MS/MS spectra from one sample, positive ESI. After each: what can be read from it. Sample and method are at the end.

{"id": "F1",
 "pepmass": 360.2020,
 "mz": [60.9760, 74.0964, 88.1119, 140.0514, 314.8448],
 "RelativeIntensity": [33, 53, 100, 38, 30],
 "ion": ["", "C4H12N+", "C5H14N+", "", ""]}
Interpretation: Best ion formula, uncertain: C17H30NO7+. This scan alone may not settle the call. (p = 0.83) The spectrum may be mixed. Retention 5.3 min. Collision energy 30.

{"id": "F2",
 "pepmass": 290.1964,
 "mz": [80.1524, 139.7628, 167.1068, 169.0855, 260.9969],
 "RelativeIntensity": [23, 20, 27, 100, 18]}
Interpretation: Best ion formula, uncertain: C14H28NO5+. This scan alone may not settle the call. Much of the strong signal is not assigned to this ion. The spectrum may be mixed. Retention 5.3 min. Collision energy 30.

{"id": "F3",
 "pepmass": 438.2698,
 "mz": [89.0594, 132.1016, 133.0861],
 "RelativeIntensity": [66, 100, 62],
 "ion": ["C4H9O2+", "C6H14NO2+", "C6H13O3+"]}
Interpretation: Best ion formula, uncertain: C20H40NO9+. Another ion of the same compound would help confirm this. (p = 0.63) The spectrum may be mixed. Retention 5.3 min. Collision energy 30.

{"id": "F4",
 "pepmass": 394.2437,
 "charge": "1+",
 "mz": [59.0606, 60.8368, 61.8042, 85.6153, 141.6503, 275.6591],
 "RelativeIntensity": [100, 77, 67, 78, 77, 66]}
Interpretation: Best ion formula, uncertain: C18H36NO8+. Another ion of the same compound would help confirm this. Much of the strong signal is not assigned to this ion. The spectrum may be mixed. Retention 5.3 min. Collision energy 30.

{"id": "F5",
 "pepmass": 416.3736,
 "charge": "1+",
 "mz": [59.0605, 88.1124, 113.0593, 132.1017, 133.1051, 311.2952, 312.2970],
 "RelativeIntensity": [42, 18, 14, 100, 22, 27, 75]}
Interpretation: [M+H]+ of C24H49NO4; a weak lead is CCCCCCCCCCCCCCCCCC(=O)OCCN(CCO)CCO or something close to it. Retention 5.3 min. Collision energy 30.

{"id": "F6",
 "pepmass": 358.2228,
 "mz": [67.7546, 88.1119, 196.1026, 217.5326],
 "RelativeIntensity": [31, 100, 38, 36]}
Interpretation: Best ion formula, uncertain: C18H32NO6+. Another ion of the same compound would help confirm this. Much of the strong signal is not assigned to this ion. The spectrum may be mixed. Retention 5.3 min. Collision energy 30.

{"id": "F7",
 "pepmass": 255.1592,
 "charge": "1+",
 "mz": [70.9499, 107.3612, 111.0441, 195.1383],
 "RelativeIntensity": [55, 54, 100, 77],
 "ion": ["", "", "C6H7O2+", "C12H19O2+ (loss of C2H4O2)"]}
Interpretation: Best ion formula, uncertain: C14H23O4+. (p = 0.64) The spectrum may be mixed. Retention 5.3 min. Collision energy 30.

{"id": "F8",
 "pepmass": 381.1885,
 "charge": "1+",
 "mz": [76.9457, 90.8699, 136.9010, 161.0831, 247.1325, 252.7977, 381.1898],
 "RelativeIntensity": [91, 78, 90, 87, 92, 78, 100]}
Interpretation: Best ion formula, uncertain: C18H30NaO7+. Another ion of the same compound would help confirm this. Much of the strong signal is not assigned to this ion. The spectrum may be mixed. Retention 5.3 min. Collision energy 30.

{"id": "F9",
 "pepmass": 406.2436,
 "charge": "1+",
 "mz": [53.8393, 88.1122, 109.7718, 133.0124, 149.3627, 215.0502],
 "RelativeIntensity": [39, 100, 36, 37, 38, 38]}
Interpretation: Best ion formula, uncertain: C19H36NO8+. This scan alone may not settle the call. Retention 5.3 min. Collision energy 30.

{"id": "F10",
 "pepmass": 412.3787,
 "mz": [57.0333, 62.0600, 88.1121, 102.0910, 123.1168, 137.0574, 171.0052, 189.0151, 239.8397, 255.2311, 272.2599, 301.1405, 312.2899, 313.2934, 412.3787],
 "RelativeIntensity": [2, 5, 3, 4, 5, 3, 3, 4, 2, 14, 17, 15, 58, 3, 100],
 "ion": ["", "C2H8NO+", "C5H14N+", "C5H12NO+", "C9H15+", "", "", "", "", "C16H31O2+", "", "", "C19H38NO2+", "", "precursor"]}
Interpretation: C25H50NO3+; most likely C25H49NO3 as [M+H]+. No structure assigned. (p = 0.83). Retention 5.3 min. Collision energy 30.
Possible structures for C25H49NO3 [M+H]+ (probability): 19% CCCCCCCCCCCCCC(=O)OCCN1C(C)(C)CC(O)CC1(C)C (in silico); 81% not listed

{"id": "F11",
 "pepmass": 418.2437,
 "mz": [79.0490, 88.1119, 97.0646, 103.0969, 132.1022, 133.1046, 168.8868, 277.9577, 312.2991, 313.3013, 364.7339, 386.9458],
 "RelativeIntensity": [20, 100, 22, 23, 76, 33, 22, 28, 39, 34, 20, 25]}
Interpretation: Best ion formula, uncertain: C20H36NO8+. This spectrum alone may not be enough to confirm it. The spectrum may be mixed. Retention 5.3 min. Collision energy 30.

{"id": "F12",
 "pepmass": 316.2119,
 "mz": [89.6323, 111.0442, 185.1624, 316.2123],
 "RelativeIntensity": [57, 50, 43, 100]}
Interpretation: Best ion formula, uncertain: C16H30NO5+. This scan alone may not settle the call. The spectrum may be mixed. Retention 5.3 min. Collision energy 30.

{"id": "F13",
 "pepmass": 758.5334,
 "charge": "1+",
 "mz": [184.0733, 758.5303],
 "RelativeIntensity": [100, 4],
 "ion": ["C5H15NO4P+", "precursor"]}
Interpretation: Best ion formula, uncertain: C41H77NO9P+. Retention 5.3 min. Collision energy 30.

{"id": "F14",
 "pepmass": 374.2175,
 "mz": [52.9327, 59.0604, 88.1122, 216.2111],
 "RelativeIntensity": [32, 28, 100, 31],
 "ion": ["", "", "C5H14N+", ""]}
Interpretation: Best ion formula, uncertain: C18H32NO7+. This scan alone may not settle the call. (p = 0.69) The spectrum may be mixed. Retention 5.3 min. Collision energy 30.

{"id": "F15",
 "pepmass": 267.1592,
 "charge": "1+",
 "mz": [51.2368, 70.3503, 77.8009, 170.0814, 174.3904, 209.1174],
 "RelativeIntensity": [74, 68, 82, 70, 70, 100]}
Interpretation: Ion formula C15H23O4+; adduct and structure open. This scan alone may not settle the call. Much of the strong signal is not assigned to this ion. Retention 5.3 min. Collision energy 30.

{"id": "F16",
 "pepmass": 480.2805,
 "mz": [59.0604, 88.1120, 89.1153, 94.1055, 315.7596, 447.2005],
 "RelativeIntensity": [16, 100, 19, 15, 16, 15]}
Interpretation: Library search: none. No confident formula. Low-mass fragments fit 88.1120 C5H14N+, 59.0604 C2H7N2+. The spectrum may be mixed. Retention 5.3 min. Collision energy 30.

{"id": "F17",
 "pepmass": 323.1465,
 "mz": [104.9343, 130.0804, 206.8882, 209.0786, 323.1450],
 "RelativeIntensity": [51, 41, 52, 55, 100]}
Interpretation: Best ion formula, uncertain: C15H24NaO6+. Another ion of the same compound would help confirm this. The spectrum may be mixed. Retention 5.3 min. Collision energy 30.

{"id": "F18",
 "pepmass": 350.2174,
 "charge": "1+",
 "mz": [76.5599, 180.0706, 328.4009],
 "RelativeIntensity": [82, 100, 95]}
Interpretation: Best ion formula, uncertain: C16H32NO7+. Another ion of the same compound would help confirm this. Much of the strong signal is not assigned to this ion. Retention 5.3 min. Collision energy 30.

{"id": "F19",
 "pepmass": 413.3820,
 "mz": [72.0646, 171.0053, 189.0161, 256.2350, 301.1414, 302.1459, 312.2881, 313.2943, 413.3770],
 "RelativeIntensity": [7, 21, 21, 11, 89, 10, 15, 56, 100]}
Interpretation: Best ion formula, uncertain: C25H50NO3+. What was isolated is the M+1 isotope of that ion. The spectrum may be mixed. Retention 5.3 min. Collision energy 30.

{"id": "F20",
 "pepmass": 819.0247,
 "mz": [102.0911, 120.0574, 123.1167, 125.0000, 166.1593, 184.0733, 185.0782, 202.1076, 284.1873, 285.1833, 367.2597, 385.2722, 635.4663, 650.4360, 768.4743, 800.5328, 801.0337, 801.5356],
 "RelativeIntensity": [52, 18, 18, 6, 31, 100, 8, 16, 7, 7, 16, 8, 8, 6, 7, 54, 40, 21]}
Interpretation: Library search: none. No confident formula. Low-mass fragments fit 166.1593 C11H20N+, 123.1167 C9H15+, 102.0911 C5H12NO+. The spectrum may be mixed. Retention 5.4 min. Collision energy 30.

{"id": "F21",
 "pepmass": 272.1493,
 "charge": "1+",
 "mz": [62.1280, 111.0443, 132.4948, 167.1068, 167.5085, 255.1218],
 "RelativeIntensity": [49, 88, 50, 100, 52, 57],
 "ion": ["", "C6H7O2+", "", "C10H15O2+", "", "C13H19O5+ (loss of NH3)"]}
Interpretation: C13H22NO5+; most likely C13H18O5 as [M+NH4]+. No structure assigned. (p = 0.93). Retention 5.4 min. Collision energy 30.

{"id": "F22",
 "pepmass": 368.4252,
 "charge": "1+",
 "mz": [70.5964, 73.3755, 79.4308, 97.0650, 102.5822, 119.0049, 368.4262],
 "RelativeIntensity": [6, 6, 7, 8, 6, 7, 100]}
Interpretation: Best ion formula, uncertain: C25H54N+. This scan alone may not settle the call. The spectrum may be mixed. Retention 5.4 min. Collision energy 30.

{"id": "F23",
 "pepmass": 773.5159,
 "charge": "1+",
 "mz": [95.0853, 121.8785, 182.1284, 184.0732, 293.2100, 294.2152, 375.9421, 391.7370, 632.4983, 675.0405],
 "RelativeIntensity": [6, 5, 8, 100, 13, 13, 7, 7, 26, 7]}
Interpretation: Ion formula C41H75NO10P+; adduct and structure open. Class: Glycerophospholipids. What was isolated is the M+1 isotope of that ion. (p = 0.97). Retention 5.4 min. Collision energy 30.

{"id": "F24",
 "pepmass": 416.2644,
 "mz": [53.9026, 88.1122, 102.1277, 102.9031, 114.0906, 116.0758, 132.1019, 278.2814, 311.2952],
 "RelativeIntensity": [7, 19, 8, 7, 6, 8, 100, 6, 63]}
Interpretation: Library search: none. No confident formula. Low-mass fragments fit 132.1019 C6H14NO2+, 102.1277 C6H16N+, 88.1122 C5H14N+. The spectrum may be mixed. Retention 5.4 min. Collision energy 30.

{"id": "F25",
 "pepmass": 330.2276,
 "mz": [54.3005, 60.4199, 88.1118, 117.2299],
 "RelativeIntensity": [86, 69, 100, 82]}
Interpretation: Ion formula C17H32NO5+; adduct and structure open. This scan alone may not settle the call. Much of the strong signal is not assigned to this ion. The spectrum may be mixed. Retention 5.4 min. Collision energy 30.

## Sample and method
Organism or sample type: Caenorhabditis elegans
Instrument: Thermo Orbitrap ID-X Tribrid
Method: positive mode lipidomics, C18
Time: day 1 adult
Material: whole worms (day 1 adults)
Genotype: osm-8(dr170) mutant
Medium: NGM plates with OP50, 51 mM NaCl
Sample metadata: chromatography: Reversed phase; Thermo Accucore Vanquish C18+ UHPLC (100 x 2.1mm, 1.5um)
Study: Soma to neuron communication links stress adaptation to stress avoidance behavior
